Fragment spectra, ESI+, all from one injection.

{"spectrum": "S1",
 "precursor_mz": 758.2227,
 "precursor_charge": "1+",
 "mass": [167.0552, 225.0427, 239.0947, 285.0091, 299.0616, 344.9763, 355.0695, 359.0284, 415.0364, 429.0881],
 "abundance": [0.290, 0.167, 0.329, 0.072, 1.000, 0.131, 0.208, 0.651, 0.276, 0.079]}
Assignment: Reads as siloxane background ion. Confidence 0.95. Eluted at 15.0 min.

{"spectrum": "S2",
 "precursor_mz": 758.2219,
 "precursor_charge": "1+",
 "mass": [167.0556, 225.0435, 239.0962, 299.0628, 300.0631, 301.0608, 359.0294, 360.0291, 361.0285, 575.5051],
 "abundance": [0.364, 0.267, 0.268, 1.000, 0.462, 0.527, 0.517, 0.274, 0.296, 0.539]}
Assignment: Reads as siloxane background ion. A better scan would help confirm this. Confidence 0.93. Eluted at 15.1 min.

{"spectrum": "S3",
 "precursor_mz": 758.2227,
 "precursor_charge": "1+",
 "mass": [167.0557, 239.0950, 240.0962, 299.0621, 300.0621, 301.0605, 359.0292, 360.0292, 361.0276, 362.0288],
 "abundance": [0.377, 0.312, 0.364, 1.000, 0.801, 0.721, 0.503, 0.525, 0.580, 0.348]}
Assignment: Reads as siloxane background ion. A better scan would help confirm this. Confidence 0.93. Eluted at 15.1 min.

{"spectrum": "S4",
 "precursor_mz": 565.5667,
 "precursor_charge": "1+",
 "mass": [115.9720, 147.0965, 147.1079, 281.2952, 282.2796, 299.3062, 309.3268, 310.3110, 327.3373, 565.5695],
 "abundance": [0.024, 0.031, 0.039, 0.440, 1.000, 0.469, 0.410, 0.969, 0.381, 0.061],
 "ann": ["", "", "", "C18H37N2+", "C18H36NO+", "", "C20H41N2+", "", "C20H43N2O+", "C36H73N2O2+ (precursor)"]}
Assignment: Likely N-[2-(hexadecanoylamino)ethyl]octadecanamide, CCCCCCCCCCCCCCCCCC(=O)NCCNC(=O)CCCCCCCCCCCCCCC or a close isomer (C36H72N2O2, [M+H]+). Likely class: Fatty Acyls. Confidence 0.73. Eluted at 15.0 min.
Structure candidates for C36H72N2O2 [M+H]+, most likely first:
- N-[2-(hexadecanoylamino)ethyl]octadecanamide, CCCCCCCCCCCCCCCCCC(=O)NCCNC(=O)CCCCCCCCCCCCCCC (73%)
- something else (27%)

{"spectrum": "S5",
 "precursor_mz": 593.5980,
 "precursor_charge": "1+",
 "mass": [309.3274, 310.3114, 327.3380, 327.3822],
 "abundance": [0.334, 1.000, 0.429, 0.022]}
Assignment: Tentative composition C38H77N2O2+. This spectrum alone may not be enough to confirm it. Eluted at 15.1 min.

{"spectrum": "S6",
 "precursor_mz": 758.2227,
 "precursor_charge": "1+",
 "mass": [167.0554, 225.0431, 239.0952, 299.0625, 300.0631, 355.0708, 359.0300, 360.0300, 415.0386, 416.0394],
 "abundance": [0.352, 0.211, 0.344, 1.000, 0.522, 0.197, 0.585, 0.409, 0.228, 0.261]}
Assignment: Reads as siloxane background ion. Confidence 0.95. Eluted at 15.1 min.

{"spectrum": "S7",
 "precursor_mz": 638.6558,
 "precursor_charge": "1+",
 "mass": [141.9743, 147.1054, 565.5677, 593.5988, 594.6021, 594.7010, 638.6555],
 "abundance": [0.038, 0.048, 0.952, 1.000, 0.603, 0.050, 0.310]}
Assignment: Reads as inorganic or metal-containing ion. Confidence 0.80. Eluted at 15.1 min.

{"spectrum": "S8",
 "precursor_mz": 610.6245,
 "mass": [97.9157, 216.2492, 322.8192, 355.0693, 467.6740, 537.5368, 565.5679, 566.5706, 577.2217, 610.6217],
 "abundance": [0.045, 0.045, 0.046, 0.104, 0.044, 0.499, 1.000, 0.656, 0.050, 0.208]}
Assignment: Reads as inorganic or metal-containing ion. Confidence 0.80. Eluted at 15.1 min.

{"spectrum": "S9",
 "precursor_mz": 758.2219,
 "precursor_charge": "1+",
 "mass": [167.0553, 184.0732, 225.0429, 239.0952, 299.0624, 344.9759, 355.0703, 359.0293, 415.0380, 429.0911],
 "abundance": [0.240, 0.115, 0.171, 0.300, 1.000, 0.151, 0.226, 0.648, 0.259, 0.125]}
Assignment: Reads as siloxane background ion. Confidence 0.95. Eluted at 15.1 min.

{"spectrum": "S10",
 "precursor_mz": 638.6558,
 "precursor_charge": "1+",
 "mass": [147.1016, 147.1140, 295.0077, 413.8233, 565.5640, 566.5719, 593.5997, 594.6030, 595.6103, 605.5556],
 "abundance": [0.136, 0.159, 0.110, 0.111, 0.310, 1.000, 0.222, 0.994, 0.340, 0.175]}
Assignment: Reads as inorganic or metal-containing ion. Confidence 0.80. Eluted at 15.1 min.

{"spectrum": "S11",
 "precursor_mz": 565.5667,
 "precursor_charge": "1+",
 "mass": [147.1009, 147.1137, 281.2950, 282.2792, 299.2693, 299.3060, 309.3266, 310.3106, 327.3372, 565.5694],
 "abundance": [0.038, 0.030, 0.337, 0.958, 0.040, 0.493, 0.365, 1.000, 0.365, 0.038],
 "ann": ["", "", "C18H37N2+", "C18H36NO+", "C17H35N2O2+", "C18H39N2O+", "C20H41N2+", "C20H40NO+", "C20H43N2O+", "C36H73N2O2+ (precursor)"]}
Assignment: Likely N-[2-(hexadecanoylamino)ethyl]octadecanamide, CCCCCCCCCCCCCCCCCC(=O)NCCNC(=O)CCCCCCCCCCCCCCC or a close isomer (C36H72N2O2, [M+H]+). Likely class: Fatty Acyls. Confidence 0.73. Eluted at 15.1 min.
Structure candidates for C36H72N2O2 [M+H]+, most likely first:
- N-[2-(hexadecanoylamino)ethyl]octadecanamide, CCCCCCCCCCCCCCCCCC(=O)NCCNC(=O)CCCCCCCCCCCCCCC (73%)
- something else (27%)

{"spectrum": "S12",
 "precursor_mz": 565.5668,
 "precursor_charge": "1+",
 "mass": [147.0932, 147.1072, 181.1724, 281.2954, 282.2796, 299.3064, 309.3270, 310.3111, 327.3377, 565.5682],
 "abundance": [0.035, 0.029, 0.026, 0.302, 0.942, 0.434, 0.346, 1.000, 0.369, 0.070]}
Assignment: Ion formula C36H73N2O2+; adduct and structure open. Eluted at 15.1 min.

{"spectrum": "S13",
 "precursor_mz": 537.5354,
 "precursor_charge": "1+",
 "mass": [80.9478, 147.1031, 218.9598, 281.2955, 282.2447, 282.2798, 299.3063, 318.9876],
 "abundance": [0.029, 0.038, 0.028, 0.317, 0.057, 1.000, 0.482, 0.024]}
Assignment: Ion formula C34H69N2O2+; adduct and structure open. Eluted at 15.1 min.

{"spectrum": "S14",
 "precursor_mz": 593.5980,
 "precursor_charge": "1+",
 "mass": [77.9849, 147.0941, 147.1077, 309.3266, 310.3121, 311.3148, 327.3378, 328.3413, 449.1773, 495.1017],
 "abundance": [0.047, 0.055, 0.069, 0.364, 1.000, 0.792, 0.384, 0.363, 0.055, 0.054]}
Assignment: Tentative composition C38H77N2O2+. This spectrum alone may not be enough to confirm it. Eluted at 15.1 min.

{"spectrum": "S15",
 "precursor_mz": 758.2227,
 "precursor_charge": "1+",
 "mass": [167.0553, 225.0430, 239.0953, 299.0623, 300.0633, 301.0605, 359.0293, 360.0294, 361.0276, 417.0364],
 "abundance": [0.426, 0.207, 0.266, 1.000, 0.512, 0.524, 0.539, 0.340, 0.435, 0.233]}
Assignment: Reads as siloxane background ion. A better scan would help confirm this. Confidence 0.93. Eluted at 15.1 min.

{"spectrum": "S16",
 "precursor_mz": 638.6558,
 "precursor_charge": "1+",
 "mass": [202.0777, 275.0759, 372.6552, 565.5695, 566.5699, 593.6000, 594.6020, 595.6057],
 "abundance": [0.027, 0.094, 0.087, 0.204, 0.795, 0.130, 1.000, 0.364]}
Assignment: Reads as inorganic or metal-containing ion. Confidence 0.80. Eluted at 15.0 min.

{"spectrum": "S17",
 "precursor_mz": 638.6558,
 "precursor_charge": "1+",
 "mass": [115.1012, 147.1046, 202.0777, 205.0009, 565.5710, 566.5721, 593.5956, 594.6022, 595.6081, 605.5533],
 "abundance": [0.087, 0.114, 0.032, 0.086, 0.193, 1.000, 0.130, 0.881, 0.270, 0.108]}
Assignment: Reads as inorganic or metal-containing ion. Confidence 0.80. Eluted at 15.1 min.

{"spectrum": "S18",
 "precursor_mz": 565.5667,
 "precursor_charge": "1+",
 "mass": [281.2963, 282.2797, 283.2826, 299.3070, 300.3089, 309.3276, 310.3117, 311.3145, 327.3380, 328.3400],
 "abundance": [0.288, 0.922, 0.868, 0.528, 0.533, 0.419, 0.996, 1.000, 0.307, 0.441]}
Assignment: Ion formula C36H73N2O2+; adduct and structure open. Eluted at 15.1 min.

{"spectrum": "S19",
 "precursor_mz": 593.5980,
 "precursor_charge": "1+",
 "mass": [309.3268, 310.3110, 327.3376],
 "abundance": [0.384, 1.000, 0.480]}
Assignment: Ion formula C38H77N2O2+; adduct and structure open. Eluted at 15.1 min.

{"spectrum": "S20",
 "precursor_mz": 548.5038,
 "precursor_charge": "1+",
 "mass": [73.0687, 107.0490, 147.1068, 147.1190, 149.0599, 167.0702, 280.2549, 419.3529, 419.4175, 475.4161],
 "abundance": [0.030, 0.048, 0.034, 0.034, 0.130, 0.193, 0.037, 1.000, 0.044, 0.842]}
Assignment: Tentative composition C35H66NO3+. This spectrum alone may not be enough to confirm it. Eluted at 15.1 min.

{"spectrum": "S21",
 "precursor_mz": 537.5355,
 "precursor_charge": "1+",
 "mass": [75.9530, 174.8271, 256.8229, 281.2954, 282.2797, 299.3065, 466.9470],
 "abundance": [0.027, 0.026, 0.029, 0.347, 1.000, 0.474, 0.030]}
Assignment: Ion formula C34H69N2O2+; adduct and structure open. Eluted at 15.1 min.

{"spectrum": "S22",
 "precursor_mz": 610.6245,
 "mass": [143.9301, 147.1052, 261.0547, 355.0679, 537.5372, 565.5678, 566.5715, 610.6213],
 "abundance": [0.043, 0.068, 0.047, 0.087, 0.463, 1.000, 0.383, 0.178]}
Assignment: Reads as inorganic or metal-containing ion. Confidence 0.80. Eluted at 15.0 min.

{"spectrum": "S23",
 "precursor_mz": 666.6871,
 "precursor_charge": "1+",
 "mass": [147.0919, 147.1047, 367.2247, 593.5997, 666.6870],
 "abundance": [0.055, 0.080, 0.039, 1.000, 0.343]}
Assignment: Reads as inorganic or metal-containing ion. Confidence 0.80. Eluted at 15.1 min.

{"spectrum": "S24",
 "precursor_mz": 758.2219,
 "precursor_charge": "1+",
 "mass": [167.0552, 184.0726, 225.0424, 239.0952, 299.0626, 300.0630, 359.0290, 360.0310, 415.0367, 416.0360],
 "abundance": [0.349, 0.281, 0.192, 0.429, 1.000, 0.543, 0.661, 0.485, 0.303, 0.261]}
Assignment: Reads as siloxane background ion. Confidence 0.95. Eluted at 15.1 min.

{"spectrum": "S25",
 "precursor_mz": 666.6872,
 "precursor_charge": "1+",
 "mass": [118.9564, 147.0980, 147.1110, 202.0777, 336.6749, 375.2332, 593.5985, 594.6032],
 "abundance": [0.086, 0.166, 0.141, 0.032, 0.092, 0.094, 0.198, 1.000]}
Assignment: Reads as inorganic or metal-containing ion. Confidence 0.80. Eluted at 15.1 min.

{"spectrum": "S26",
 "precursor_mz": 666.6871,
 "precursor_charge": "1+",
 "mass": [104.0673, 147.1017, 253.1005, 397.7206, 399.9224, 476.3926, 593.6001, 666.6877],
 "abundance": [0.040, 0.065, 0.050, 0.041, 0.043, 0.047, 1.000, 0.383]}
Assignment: Reads as inorganic or metal-containing ion. Confidence 0.80. Eluted at 15.0 min.

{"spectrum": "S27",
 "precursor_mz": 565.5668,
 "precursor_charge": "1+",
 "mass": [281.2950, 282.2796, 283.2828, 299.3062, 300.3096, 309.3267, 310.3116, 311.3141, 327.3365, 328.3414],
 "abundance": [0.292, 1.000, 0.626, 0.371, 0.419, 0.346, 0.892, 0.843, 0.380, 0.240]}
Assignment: Ion formula C36H73N2O2+; adduct and structure open. Eluted at 15.1 min.

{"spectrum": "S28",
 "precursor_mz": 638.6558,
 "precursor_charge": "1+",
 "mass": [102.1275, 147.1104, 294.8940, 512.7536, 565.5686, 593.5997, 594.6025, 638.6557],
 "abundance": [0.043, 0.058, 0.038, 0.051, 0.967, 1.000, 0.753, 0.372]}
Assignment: Reads as inorganic or metal-containing ion. Confidence 0.80. Eluted at 15.1 min.

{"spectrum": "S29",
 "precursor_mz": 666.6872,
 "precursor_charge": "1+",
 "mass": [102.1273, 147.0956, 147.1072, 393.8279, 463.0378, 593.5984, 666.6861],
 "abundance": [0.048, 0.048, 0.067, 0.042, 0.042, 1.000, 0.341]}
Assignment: Reads as inorganic or metal-containing ion. Confidence 0.80. Eluted at 15.1 min.

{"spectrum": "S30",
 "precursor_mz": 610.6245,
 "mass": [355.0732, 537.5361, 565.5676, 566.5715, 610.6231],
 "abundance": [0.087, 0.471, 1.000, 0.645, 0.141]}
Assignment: Reads as inorganic or metal-containing ion. Confidence 0.80. Eluted at 15.1 min.

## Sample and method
Instrument: Orbitrap ID-X
Study design: Lipidomics of the yeast Komagataella phaffii by reverse-phase LC-MS/MS and MSn on an Orbitrap ID-X. The data set serves lipid annotation using MS3 fragmentation; no experimental groups are compared.
Method: reverse phase, positive mode, MS/MS without DDA, Orbitrap ID-X
Run type: pooled QC
Project: Komagataella phaffii lipids RP IDX
